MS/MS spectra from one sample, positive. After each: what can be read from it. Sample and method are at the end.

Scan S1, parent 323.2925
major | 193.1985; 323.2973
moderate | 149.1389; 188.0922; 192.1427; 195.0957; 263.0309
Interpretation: Ion formula probably C21H39O2+. May be an in-source fragment. tR 9.5 min.

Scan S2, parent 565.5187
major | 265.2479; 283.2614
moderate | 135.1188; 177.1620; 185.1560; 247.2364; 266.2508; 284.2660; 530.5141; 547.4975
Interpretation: Composition C36H69O4+; not identified further. Some main peaks are unassigned, so the spectrum may be mixed. tR 9.7 min.

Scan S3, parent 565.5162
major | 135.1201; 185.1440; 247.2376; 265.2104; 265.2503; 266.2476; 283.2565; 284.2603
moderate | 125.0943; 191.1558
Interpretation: Ion formula probably C36H69O4+. Some main peaks are unassigned, so the spectrum may be mixed. tR 9.7 min.

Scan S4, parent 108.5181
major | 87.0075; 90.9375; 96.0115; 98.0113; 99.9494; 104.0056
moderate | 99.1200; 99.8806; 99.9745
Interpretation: Reads as inorganic or metal-containing ion. A better scan would help confirm this. tR 10.0 min.

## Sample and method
MS platform: maXis
Sample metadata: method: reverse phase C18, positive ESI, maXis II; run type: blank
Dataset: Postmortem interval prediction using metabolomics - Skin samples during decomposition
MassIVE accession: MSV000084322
